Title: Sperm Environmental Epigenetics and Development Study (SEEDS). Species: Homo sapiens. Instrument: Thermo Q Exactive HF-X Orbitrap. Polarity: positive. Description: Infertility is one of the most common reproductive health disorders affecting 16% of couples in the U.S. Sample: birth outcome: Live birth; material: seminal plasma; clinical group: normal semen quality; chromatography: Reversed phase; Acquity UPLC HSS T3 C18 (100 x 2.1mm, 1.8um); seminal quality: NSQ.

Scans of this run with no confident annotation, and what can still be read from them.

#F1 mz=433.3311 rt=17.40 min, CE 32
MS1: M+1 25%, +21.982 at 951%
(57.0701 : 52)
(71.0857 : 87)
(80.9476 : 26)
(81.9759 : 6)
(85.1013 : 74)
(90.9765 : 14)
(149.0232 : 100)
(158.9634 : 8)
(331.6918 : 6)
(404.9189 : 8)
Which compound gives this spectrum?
Fragments: 149.0232 C8H5O3+, 85.1013 C6H13+, 71.0857 C5H11+, 57.0701 C4H9+. Likely formula C27H44O4 ([M+H]+, ion C27H45O4+). Estimated probability 0.90.
Structure candidates for C27H44O4 [M+H]+, most likely first: CC(C)CCCCCCCOC(=O)c1ccccc1C(=O)OCCCCCCC(C)C, p=14% | 2-O-decyl 1-O-nonyl benzene-1,2-dicarboxylate, CCCCCCCCCCOC(=O)c1ccccc1C(=O)OCCCCCCCCC, p=9% | none of these, p=77%

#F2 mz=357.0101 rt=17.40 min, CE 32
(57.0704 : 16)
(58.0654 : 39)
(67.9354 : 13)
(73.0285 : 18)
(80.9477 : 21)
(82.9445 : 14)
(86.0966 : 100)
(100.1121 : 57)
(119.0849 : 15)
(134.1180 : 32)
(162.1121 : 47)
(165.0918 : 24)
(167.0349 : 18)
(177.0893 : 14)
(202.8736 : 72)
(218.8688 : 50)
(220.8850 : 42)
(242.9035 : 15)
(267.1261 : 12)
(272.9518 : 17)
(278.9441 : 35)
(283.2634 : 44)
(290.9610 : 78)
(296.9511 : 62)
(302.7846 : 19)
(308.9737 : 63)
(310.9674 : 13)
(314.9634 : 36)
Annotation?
Likely inorganic or metal-containing ion. Estimated probability 0.80.

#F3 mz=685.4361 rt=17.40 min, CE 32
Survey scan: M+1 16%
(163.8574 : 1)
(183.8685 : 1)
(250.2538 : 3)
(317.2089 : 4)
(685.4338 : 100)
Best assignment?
Composition C42H63NaO4P+; not identified further. This ion alone may not settle the call.

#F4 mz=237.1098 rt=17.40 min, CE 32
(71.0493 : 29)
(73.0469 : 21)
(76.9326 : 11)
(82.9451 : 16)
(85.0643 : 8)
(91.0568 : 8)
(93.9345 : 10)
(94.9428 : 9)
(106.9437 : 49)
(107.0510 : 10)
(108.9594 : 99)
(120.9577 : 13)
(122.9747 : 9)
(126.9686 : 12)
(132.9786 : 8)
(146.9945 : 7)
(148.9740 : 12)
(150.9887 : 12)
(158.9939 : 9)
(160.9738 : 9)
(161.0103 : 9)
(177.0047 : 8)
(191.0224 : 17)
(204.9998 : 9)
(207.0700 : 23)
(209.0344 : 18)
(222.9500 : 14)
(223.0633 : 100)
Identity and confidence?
Likely siloxane background ion. This scan alone may not settle the call. Estimated probability 0.93. The spectrum may be mixed.

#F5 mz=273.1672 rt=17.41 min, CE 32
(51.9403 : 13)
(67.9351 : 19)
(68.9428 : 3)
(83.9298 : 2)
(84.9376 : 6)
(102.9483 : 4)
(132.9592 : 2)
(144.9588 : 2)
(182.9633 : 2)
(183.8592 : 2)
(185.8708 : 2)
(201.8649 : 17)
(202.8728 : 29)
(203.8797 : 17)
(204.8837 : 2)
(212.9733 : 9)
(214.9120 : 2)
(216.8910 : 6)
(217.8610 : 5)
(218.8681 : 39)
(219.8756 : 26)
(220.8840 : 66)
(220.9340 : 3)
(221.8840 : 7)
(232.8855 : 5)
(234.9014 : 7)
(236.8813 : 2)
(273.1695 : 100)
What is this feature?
Likely inorganic or metal-containing ion. Estimated probability 0.80. The spectrum may be mixed.

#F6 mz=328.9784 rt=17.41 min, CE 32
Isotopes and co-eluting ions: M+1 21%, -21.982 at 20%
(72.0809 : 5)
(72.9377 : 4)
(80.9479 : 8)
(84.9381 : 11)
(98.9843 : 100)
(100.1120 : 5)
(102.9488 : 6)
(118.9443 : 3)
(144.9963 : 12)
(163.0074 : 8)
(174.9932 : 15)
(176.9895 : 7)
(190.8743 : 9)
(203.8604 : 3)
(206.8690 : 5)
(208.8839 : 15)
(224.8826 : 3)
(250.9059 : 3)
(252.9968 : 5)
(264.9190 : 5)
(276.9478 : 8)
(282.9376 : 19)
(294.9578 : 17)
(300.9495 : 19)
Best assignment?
Likely inorganic or metal-containing ion. Estimated probability 0.80.

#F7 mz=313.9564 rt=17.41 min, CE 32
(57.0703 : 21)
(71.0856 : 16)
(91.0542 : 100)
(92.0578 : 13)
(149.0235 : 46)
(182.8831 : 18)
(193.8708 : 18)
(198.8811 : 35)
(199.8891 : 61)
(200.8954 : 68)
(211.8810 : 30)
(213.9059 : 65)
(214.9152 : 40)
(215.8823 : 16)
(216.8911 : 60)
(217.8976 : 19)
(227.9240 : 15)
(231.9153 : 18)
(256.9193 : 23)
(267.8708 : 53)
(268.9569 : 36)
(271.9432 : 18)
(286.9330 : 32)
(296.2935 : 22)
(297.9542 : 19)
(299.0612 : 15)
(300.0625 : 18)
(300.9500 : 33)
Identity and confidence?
Likely inorganic or metal-containing ion. Estimated probability 0.80.

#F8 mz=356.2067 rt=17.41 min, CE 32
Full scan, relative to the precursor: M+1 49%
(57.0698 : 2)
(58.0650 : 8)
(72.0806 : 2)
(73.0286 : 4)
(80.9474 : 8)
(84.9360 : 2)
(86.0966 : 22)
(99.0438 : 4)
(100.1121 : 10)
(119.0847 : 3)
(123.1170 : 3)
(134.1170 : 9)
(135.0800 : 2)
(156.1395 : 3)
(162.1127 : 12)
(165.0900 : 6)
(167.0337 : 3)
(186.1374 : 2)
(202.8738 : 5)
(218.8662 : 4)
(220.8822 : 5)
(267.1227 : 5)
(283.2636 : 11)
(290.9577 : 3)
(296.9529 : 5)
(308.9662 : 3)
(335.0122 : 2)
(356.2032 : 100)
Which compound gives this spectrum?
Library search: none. No formula scored well. Low-mass fragments fit 162.1127 C7H16NO3+, 123.1170 C9H15+, 100.1121 C6H14N+, 99.0438 C5H7O2+, 86.0966 C5H12N+, 73.0286 C3H5O2+, 58.0650 C3H8N+, 57.0698 C4H9+.

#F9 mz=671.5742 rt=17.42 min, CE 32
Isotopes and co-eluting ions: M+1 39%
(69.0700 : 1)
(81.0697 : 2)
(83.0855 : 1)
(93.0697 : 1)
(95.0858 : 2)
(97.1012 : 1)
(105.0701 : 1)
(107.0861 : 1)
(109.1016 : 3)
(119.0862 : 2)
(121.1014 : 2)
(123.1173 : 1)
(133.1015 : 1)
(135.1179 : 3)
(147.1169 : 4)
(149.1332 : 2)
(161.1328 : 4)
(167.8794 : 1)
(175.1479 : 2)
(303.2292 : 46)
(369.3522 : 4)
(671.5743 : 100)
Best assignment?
Peaks explained: 369.3522 C27H45+, 303.2292 C18H32NaO2+, 161.1328 C12H17+, 147.1169 C11H15+, 109.1016 C8H13+, 95.0858 C7H11+. A weak lead: CE 18:2, C45H76O2, [M+Na]+. Estimated probability 0.57.

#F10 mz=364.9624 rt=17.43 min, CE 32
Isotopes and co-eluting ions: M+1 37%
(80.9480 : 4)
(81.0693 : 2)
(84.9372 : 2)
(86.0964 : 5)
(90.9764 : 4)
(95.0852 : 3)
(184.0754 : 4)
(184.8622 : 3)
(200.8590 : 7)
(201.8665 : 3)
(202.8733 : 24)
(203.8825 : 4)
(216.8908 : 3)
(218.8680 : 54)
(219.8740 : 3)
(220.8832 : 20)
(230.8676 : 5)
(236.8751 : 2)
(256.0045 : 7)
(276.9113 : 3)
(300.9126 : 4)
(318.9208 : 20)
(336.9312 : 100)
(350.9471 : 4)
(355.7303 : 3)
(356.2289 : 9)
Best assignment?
Likely inorganic or metal-containing ion. Estimated probability 0.80.

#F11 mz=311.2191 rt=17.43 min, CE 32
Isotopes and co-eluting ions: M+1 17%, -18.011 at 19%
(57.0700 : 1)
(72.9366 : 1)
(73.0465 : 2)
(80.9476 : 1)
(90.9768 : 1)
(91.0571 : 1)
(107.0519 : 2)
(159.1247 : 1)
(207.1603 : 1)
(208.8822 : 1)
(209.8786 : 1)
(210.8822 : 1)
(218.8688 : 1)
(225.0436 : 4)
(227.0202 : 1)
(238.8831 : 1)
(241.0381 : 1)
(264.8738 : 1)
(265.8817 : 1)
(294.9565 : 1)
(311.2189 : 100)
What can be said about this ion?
Probably not a sample metabolite as such: magnesium adduct ion, MgC18H32ONa+. Estimated probability 0.97.

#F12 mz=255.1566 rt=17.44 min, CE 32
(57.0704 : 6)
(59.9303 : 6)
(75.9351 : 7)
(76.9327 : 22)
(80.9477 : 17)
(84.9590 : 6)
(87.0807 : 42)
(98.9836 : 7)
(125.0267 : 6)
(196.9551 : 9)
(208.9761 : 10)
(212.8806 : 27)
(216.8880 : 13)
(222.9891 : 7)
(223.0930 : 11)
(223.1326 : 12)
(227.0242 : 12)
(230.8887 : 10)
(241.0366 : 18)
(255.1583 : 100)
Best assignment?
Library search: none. No formula scored well. Low-mass fragments fit 87.0807 C5H11O+, 57.0704 C4H9+. The spectrum may be mixed.

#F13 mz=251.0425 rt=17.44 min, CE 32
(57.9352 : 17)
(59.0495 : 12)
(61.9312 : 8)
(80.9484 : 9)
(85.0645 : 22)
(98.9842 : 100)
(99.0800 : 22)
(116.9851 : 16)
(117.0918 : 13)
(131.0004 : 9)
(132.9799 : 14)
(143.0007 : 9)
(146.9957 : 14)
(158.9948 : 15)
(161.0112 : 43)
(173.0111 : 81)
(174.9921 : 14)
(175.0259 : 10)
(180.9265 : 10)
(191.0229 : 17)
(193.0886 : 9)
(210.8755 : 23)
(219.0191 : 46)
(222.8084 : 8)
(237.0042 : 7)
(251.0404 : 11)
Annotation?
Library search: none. No formula scored well. Low-mass fragments fit 85.0645 C5H9O+, 59.0495 C3H7O+. The spectrum may be mixed.

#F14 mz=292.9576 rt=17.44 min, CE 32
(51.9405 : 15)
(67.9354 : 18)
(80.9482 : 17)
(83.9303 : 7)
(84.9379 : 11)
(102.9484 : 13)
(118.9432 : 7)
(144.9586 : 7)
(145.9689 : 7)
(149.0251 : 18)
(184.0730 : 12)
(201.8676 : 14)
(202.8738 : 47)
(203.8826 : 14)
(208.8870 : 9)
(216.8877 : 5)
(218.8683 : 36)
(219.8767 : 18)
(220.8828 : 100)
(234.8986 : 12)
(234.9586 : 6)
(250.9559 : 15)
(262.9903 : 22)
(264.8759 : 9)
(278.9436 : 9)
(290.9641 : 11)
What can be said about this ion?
Likely inorganic or metal-containing ion. Estimated probability 0.80.

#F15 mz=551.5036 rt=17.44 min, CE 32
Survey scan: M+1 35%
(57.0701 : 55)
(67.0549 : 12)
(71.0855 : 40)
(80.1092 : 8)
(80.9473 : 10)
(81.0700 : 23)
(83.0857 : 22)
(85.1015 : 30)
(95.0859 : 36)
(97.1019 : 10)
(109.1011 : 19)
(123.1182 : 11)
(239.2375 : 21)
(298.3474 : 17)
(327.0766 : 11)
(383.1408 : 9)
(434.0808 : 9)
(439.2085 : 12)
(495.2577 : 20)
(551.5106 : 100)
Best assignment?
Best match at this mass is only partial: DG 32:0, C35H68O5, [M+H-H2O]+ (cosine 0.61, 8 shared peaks). Ranked ion formulas (unconfirmed): C35H67O4+, score 0.88. Under C35H67O4+: fragments: 71.0855 C5H11+, 57.0701 C4H9+.

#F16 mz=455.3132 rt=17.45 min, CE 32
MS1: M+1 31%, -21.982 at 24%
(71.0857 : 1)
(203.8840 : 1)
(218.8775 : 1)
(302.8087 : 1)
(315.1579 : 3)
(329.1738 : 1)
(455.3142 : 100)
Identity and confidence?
Best ion formula, uncertain: C27H44NaO4+. This scan alone may not settle the call. Estimated probability 0.84.
Structure candidates for C27H44O4 [M+Na]+, most likely first: CCCCCCCCC(C)OC(=O)c1ccccc1C(=O)OC(C)CCCCCCC (in silico), p=5% | CC(C)CCCCCCCOC(=O)c1ccccc1C(=O)OCCCCCCC(C)C, p=3% | CC(CCCOC(=O)c1ccccc1C(=O)OCCC(C)CC(C)(C)C)CC(C)(C)C (in silico), p=3% | CCCCCCC(CC)COC(=O)c1ccccc1C(=O)OCC(CC)CCCCC (in silico), p=3% | none of these, p=86%

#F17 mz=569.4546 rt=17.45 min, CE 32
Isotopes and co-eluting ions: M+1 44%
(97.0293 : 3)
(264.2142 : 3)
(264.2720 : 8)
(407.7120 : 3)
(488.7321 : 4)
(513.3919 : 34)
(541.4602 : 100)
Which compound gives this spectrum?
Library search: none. No formula scored well. Losses from the precursor: CO to 541.4602, C4H8 to 513.3919.

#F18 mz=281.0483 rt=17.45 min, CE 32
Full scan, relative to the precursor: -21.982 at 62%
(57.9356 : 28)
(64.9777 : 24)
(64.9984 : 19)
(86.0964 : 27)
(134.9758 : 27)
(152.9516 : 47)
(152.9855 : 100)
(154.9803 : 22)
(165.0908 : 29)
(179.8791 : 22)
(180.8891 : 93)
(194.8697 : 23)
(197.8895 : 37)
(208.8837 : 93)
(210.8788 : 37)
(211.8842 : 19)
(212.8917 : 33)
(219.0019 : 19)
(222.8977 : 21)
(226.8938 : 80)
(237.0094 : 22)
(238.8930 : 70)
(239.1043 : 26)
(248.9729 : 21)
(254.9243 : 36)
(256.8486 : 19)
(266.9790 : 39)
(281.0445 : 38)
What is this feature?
Likely inorganic or metal-containing ion. Estimated probability 0.80.

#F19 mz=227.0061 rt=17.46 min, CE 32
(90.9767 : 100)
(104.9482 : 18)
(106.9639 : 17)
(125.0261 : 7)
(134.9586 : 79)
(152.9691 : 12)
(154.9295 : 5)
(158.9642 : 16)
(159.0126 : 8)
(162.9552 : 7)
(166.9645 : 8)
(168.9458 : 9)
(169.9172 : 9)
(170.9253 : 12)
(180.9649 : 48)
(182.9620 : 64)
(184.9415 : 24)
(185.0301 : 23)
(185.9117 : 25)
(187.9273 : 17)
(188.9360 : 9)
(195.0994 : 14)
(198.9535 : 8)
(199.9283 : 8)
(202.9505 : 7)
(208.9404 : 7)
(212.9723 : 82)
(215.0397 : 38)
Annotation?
Likely inorganic or metal-containing ion. Estimated probability 0.80. The spectrum may be mixed.
